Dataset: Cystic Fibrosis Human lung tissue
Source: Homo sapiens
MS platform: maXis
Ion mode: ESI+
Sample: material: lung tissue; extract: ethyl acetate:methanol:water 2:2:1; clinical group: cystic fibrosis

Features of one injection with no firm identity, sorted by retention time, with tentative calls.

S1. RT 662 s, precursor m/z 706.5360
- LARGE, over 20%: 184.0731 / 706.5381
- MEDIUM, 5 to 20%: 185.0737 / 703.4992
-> A weak lead: PC 30:0, C38H76NO8P, [M+H]+.

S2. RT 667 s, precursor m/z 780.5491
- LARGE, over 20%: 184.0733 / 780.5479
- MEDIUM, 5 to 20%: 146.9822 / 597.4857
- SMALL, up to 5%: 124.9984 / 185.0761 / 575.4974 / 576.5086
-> Best ion formula, uncertain: C42H80NNaO8P+. Class: Glycerophospholipids.
Fragment ions: m/z 146.9822 C2H5NaO4P+ | m/z 780.5479 C42H80NNaO8P+ precursor

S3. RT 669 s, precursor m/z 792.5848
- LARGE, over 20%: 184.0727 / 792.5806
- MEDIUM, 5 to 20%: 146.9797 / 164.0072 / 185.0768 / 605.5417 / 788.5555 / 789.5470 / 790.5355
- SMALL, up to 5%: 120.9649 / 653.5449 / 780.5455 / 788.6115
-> Likely the lipid PC O-38:6 (C46H82NO7P, [M+H]+).

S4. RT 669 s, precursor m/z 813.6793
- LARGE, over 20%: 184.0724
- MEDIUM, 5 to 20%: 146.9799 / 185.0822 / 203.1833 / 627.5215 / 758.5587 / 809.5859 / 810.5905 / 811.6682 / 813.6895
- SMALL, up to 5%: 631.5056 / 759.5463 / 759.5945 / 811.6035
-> A weak lead: SM 42:2;O2, C47H93N2O6P, [M+H]+. This scan alone may not settle the call.
Fragment ions: m/z 627.5215 C36H72N2O4P+ | m/z 631.5056 C36H72O6P+ | m/z 813.6895 C47H94N2O6P+ precursor

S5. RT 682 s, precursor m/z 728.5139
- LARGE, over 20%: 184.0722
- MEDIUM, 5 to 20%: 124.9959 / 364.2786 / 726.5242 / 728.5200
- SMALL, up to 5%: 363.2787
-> Best ion formula, uncertain: C38H76NNaO8P+. Another ion of the same compound would help confirm this.

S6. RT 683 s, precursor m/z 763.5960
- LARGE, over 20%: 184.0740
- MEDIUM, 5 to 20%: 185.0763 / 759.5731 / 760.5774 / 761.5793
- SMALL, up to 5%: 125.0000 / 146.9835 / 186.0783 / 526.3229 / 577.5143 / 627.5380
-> Best ion formula, uncertain: C41H84N2O8P+. Another ion of the same compound would help confirm this.

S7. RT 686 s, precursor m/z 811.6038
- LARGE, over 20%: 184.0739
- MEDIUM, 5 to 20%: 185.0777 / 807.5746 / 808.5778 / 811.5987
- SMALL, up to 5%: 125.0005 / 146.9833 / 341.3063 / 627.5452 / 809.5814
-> Likely the lipid PC 38:4 (C46H84NO8P, [M+H]+). The selected precursor is its M+1 isotope peak.

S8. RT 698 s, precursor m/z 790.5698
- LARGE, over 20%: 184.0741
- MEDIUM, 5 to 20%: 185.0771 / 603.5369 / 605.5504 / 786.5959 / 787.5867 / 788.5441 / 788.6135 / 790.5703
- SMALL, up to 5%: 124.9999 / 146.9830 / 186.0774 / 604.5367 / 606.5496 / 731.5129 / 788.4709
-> Best ion formula, uncertain: C44H82NNaO7P+. Class: Glycerophospholipids.

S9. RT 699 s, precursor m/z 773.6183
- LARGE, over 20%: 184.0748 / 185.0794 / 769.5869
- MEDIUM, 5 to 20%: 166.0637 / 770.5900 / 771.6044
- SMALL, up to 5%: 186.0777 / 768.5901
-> A weak lead: SM 38:2;O3, C43H85N2O7P, [M+H]+. This scan alone may not settle the call.

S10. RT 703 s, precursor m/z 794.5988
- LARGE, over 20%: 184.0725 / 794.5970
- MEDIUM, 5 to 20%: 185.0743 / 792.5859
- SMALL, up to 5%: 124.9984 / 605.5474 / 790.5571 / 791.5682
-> Best ion formula, uncertain: C46H85NO7P+.

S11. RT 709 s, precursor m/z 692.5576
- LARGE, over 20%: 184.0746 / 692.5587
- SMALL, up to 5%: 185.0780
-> Likely formula C38H78NO7P ([M+H]+, ion C38H79NO7P+).

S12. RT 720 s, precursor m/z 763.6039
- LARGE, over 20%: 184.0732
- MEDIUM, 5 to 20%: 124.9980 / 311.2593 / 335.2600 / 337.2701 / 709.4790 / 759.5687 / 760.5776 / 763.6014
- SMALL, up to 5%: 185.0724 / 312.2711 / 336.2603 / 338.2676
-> A weak lead: PC 34:0, C42H84NO8P, [M+H]+. The selected precursor is its M+1 isotope peak.

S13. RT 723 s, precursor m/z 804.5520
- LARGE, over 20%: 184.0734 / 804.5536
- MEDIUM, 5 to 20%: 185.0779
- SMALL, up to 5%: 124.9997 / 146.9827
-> Likely the lipid PC 38:7 (C46H78NO8P, [M+H]+). This scan alone may not settle the call.

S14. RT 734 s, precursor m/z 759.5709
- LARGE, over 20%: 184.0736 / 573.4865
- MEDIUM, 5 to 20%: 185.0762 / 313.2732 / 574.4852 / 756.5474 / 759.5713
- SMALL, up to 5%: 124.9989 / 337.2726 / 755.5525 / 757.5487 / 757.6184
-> Likely the lipid PC 34:2 (C42H80NO8P, [M+H]+). The selected precursor is its M+1 isotope peak.

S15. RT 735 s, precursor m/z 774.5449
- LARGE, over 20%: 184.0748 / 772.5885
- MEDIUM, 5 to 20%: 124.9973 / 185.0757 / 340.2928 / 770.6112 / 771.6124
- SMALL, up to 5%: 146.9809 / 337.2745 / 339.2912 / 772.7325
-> Best ion formula, uncertain: C45H77NO7P+. This scan alone may not settle the call.
Fragment ions: m/z 339.2912 C21H39O3+

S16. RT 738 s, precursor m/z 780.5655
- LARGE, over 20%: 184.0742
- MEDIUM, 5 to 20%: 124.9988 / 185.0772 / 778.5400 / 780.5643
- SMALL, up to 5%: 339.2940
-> A weak lead: SM 38:7;O3, C43H75N2O7P, [M+NH4]+. This scan alone may not settle the call.
